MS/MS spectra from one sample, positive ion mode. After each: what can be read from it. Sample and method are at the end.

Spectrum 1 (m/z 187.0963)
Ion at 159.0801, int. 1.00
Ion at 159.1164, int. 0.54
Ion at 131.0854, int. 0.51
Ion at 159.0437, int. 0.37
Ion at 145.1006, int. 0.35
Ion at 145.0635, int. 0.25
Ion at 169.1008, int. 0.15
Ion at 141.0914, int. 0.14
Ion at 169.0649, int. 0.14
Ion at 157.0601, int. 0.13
The ion is C9H15O4+. This ion alone may not settle the call. Elutes at 4.1 min.

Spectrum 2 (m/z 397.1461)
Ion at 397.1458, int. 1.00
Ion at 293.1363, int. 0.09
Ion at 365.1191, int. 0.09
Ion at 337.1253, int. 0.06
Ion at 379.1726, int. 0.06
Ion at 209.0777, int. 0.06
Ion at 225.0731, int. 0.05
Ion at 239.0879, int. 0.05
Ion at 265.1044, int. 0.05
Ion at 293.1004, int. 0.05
Tentative composition C17H26NaO9+. Confidence 0.74. Elutes at 5.3 min.
Annotated peaks: m/z 397.1458 precursor; m/z 365.1191 C16H22NaO8+ loss of CH4O; m/z 337.1253 C15H22NaO7+ loss of C2H4O2; m/z 293.1004 C15H17O6+; m/z 265.1044 C12H18NaO5+; m/z 239.0879 C10H16NaO5+; m/z 225.0731 C9H14NaO5+; m/z 209.0777 C9H14NaO4+

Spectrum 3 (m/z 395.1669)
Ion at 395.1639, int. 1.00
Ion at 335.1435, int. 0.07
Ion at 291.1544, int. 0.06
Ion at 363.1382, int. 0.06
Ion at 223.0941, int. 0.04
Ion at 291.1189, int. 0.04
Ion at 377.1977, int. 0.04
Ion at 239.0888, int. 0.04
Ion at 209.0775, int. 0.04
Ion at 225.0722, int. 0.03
Unassigned. Elutes at 6.3 min.

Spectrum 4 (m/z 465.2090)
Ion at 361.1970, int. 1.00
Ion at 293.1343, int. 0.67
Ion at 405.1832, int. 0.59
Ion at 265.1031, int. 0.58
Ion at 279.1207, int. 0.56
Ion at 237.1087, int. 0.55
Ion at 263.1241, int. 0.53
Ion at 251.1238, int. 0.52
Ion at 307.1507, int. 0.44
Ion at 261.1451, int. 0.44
Tentative composition C22H34NaO9+. Confidence 0.63. Elutes at 7.6 min.
Annotated peaks: m/z 361.1970 C19H30NaO5+; m/z 307.1507 C15H24NaO5+; m/z 293.1343 C14H22NaO5+; m/z 265.1031 C12H18NaO5+; m/z 263.1241 C13H20NaO4+; m/z 261.1451 C14H22NaO3+; m/z 251.1238 C12H20NaO4+; m/z 237.1087 C11H18NaO4+

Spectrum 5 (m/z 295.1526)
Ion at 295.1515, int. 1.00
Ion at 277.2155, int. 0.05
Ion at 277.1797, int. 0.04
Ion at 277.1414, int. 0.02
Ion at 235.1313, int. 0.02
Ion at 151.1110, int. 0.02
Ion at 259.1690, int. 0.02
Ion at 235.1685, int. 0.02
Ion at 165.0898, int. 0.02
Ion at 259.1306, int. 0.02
Neutral losses: H2O to 277.1414, 2 H2O to 259.1306, C2H4O2 to 235.1313. Low-mass fragments fit 151.1110 C10H15O+. Elutes at 7.9 min.

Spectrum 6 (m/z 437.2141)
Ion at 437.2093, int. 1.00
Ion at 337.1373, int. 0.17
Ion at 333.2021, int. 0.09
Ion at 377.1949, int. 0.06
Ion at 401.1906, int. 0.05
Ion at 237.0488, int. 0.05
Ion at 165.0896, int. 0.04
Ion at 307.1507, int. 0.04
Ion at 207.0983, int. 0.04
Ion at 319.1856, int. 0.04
Unassigned. Elutes at 8.4 min.

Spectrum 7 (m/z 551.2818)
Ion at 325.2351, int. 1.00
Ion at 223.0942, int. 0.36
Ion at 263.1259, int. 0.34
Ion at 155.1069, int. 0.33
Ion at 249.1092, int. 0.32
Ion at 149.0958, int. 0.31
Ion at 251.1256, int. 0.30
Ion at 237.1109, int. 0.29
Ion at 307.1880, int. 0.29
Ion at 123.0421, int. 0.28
Low-mass fragments fit 149.0958 C10H13O+. Elutes at 8.8 min.

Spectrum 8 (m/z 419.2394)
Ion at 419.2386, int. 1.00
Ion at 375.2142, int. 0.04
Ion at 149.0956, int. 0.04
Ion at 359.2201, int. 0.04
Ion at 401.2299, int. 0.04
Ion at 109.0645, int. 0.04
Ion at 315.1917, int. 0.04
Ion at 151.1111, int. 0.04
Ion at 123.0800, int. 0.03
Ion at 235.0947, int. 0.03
Tentative composition C22H36NaO6+. Confidence 0.51. Elutes at 8.9 min.
Annotated peaks: m/z 419.2386 precursor; m/z 401.2299 C22H34NaO5+ loss of H2O; m/z 375.2142 C20H32NaO5+ loss of C2H4O; m/z 359.2201 C22H31O4+ loss of H5NaO2; m/z 315.1917 C18H28NaO3+; m/z 151.1111 C10H15O+; m/z 149.0956 C10H13O+; m/z 123.0800 C8H11O+; m/z 109.0645 C7H9O+

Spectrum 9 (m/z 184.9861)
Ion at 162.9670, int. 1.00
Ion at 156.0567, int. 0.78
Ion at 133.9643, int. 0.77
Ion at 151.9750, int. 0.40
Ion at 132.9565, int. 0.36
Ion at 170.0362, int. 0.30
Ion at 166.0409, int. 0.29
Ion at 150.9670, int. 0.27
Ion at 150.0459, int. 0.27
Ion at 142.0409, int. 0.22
Reads as inorganic or metal-containing ion. Confidence 0.80. Elutes at 9.1 min.

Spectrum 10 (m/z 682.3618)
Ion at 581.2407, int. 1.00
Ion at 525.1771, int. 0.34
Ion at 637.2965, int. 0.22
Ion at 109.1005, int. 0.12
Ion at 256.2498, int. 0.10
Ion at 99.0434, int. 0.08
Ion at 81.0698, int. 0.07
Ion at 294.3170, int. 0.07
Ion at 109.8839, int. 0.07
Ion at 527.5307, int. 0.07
Low-mass fragments fit 109.1005 C8H13+, 99.0434 C5H7O2+, 81.0698 C6H9+. Elutes at 10.5 min.

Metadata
Source given for the study: environmental samples
Instrument: LTQ Orbitrap Elite
Sample: material: sea spray aerosol on filter
Title: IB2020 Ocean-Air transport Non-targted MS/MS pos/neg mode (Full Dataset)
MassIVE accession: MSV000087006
